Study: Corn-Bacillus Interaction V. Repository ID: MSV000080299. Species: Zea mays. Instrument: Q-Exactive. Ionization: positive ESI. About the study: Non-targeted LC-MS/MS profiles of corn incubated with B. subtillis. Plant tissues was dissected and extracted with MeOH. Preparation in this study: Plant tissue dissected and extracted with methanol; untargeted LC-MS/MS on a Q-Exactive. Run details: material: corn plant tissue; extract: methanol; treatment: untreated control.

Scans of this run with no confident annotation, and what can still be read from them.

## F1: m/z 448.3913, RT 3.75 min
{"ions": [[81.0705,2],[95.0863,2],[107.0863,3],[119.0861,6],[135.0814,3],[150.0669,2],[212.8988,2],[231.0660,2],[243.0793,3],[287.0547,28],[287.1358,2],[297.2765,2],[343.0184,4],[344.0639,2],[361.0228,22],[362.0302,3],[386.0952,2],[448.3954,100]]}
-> Small ions: 135.0814 C9H11O+, 119.0861 C9H11+, 107.0863 C8H11+, 95.0863 C7H11+, 81.0705 C6H9+.

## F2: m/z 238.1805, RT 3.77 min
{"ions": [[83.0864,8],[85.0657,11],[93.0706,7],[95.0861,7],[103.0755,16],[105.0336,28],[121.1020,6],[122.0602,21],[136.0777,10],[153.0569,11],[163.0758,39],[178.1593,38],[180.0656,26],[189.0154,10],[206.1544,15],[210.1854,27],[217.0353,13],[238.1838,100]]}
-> Candidate ion formulas, none certain: C14H24NO2+, score 0.47. Mass differences fit CO to 210.1854, CH4O to 206.1544, C2H4O2 to 178.1593. Small ions: 122.0602 C7H8NO+, 121.1020 C9H13+, 103.0755 C5H11O2+, 95.0861 C7H11+, 93.0706 C7H9+, 85.0657 C5H9O+, 83.0864 C6H11+.

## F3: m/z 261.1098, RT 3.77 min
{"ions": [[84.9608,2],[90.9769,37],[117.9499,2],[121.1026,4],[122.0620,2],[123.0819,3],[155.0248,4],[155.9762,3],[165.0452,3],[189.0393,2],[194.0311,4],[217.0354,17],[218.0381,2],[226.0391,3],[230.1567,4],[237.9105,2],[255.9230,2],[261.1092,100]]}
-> Ion formula probably C13H18NaO4+. A better scan would help confirm this.

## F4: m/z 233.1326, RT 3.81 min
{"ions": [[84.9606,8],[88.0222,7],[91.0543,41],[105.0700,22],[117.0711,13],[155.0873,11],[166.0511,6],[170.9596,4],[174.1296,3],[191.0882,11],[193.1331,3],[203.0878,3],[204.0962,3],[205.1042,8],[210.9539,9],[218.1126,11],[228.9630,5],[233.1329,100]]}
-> Ion formula C18H17+; adduct and structure open. A better scan would help confirm this.

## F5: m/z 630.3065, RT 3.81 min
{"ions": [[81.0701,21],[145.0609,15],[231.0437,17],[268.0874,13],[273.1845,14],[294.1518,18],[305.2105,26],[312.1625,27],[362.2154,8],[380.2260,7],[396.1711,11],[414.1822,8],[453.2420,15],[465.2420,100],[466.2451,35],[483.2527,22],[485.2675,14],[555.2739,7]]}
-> Small ions: 145.0609 C5H9N2O3+, 81.0701 C6H9+.

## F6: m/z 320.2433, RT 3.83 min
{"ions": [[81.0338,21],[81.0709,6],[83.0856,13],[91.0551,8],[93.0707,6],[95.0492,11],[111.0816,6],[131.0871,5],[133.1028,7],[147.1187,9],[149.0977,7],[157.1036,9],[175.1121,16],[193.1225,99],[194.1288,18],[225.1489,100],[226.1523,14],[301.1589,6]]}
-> Ion formula probably C16H34NO5+. The call may need more than this one scan.
Peak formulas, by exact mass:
  81.0338 = C5H5O+
  81.0709 = C6H9+
  83.0856 = C6H11+
  91.0551 = C7H7+
  93.0707 = C7H9+
  95.0492 = C6H7O+
  175.1121 = C12H15O+ (loss of C4H19NO4)
  225.1489 = C13H21O3+ (loss of C3H13NO2)

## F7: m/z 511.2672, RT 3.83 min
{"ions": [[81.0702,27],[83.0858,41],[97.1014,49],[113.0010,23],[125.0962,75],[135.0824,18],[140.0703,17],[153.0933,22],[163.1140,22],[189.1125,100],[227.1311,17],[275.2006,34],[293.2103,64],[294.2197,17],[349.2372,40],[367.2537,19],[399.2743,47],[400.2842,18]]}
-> Small ions: 97.1014 C7H13+, 83.0858 C6H11+, 81.0702 C6H9+.

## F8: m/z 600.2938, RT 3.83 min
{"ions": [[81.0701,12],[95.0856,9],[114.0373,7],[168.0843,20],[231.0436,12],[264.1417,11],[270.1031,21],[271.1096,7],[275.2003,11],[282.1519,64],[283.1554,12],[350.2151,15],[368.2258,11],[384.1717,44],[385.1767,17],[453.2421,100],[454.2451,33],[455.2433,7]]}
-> Ion formula probably C28H46N3O9S+. A better scan would help confirm this.
Peak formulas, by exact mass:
  81.0701 = C6H9+
  95.0856 = C7H11+
  114.0373 = C5H8NS+
  168.0843 = C9H14NS+
  264.1417 = C15H22NOS+
  270.1031 = C18H12N3+
  275.2003 = C18H27O2+
  282.1519 = C15H24NO2S+
  350.2151 = C20H32NO2S+
  368.2258 = C20H34NO3S+
  384.1717 = C18H28N2O5S+•
  453.2421 = C23H37N2O5S+ (loss of C5H9NO4)

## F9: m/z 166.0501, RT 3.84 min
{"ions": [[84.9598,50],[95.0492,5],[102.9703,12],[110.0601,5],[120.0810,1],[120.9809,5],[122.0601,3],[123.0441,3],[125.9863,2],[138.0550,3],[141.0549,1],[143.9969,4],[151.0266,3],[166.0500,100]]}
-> Probably not a sample metabolite as such: calcium adduct ion, CaC2H12N3O3+.

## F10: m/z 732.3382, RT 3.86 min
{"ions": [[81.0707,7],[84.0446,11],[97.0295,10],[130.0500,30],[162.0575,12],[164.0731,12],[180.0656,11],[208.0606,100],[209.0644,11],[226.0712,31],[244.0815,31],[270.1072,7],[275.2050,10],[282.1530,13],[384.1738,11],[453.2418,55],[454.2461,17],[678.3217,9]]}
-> Small ions: 130.0500 C5H8NO3+, 84.0446 C4H6NO+, 81.0707 C6H9+.

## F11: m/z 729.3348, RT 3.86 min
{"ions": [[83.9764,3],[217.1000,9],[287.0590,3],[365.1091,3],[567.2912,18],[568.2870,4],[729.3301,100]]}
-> Likely formula C33H54O16 ([M+Na]+, ion C33H54NaO16+). A better scan would help confirm this.
Peak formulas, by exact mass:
  365.1091 = C14H21O11+
  729.3301 = C33H54NaO16+ precursor

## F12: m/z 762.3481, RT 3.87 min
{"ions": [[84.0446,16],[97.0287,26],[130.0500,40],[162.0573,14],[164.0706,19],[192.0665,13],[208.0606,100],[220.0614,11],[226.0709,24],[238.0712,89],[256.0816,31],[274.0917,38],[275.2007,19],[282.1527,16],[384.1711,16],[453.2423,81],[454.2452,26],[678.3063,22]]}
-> Small ions: 130.0500 C5H8NO3+, 97.0287 C5H5O2+, 84.0446 C4H6NO+.

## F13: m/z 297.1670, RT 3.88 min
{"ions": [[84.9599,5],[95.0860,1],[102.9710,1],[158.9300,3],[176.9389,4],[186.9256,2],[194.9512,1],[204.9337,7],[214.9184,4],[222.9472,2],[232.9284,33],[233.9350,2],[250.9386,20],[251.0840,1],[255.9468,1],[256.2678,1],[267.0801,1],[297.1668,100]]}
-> Reads as inorganic or metal-containing ion.

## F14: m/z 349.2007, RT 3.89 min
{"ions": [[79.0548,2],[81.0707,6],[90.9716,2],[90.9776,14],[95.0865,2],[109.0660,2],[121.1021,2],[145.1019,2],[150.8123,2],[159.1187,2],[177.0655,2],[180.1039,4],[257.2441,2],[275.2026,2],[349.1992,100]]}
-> Ion formula probably C20H29O5+.

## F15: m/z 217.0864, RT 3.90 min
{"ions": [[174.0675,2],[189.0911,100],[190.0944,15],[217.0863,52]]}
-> Ion formula probably C13H13O3+.
Peak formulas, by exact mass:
  189.0911 = C12H13O2+ (loss of CO)
  217.0863 = C13H13O3+ precursor

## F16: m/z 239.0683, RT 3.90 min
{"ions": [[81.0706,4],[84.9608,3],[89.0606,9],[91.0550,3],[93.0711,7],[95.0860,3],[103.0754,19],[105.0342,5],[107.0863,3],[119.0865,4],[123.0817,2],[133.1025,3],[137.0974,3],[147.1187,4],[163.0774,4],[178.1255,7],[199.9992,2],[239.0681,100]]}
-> Ion formula C13H12NaO3+; adduct and structure open. This ion alone may not settle the call.

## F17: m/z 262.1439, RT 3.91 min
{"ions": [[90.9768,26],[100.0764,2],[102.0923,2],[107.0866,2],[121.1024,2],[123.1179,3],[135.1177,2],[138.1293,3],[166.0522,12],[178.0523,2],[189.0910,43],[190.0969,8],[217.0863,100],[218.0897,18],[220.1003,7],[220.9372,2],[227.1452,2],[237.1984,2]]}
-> Ion formula probably C15H20NO3+.
Peak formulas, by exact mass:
  189.0910 = C12H13O2+ (loss of C3H7NO)
  217.0863 = C13H13O3+ (loss of C2H7N)

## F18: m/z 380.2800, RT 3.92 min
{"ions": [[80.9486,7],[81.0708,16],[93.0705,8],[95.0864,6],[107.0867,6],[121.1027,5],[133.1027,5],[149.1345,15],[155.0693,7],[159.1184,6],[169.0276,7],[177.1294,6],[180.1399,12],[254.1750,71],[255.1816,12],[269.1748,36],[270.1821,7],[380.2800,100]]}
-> Candidate ion formulas, none certain: C22H38NO4+, score 0.76. Under C22H38NO4+: assigned ions: 269.1748 C15H25O4+, 254.1750 C14H24NO3+, 95.0864 C7H11+, 93.0705 C7H9+, 81.0708 C6H9+.

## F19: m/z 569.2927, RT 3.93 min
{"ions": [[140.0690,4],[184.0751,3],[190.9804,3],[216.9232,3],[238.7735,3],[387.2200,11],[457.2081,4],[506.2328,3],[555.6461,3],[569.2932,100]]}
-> Ion formula probably C27H46NaO11+. This ion alone may not settle the call.

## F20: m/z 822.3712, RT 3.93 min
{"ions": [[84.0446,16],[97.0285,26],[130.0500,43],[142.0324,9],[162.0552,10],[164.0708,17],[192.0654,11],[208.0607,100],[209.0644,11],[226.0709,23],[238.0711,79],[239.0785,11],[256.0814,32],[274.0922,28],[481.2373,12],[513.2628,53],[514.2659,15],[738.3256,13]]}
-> Small ions: 130.0500 C5H8NO3+, 97.0285 C5H5O2+, 84.0446 C4H6NO+.

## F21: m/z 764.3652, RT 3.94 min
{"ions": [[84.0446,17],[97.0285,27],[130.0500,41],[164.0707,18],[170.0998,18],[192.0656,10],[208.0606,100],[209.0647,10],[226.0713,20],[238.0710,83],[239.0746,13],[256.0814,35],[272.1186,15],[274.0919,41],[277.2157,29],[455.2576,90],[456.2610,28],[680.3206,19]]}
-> Small ions: 130.0500 C5H8NO3+, 84.0446 C4H6NO+.

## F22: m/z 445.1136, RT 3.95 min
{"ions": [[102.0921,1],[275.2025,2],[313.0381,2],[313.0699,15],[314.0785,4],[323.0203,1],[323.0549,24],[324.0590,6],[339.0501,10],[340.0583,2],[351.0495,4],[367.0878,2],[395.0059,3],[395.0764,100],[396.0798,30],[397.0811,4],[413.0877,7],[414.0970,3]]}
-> Ion formula probably C22H21O10+.
Peak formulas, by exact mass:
  313.0699 = C17H13O6+ (loss of C5H8O4)
  323.0549 = C18H11O6+ (loss of C4H10O4)
  339.0501 = C18H11O7+ (loss of C4H10O3)
  351.0495 = C19H11O7+ (loss of C3H10O3)
  395.0764 = C21H15O8+ (loss of CH6O2)
  413.0877 = C21H17O9+ (loss of CH4O)

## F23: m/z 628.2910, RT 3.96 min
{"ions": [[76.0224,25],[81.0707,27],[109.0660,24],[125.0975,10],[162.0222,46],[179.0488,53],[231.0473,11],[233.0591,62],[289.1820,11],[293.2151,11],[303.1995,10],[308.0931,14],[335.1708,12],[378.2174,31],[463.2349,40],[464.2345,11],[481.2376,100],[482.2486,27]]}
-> Candidate ion formulas, none certain: C32H47NNaO8S+, score 0.08. Small ions: 81.0707 C6H9+.

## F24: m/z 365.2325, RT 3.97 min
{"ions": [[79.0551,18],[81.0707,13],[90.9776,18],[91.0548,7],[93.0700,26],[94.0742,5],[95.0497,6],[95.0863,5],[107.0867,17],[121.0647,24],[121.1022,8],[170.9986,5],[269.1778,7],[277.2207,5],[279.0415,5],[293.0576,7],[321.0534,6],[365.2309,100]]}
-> Ion formula C21H33O5+; adduct and structure open.

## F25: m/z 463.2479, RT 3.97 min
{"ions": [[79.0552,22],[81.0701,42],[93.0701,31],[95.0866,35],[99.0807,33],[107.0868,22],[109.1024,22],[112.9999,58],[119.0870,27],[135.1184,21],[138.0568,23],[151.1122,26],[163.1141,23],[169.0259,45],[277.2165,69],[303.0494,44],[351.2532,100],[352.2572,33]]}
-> Small ions: 151.1122 C10H15O+, 99.0807 C6H11O+, 93.0701 C7H9+, 81.0701 C6H9+.
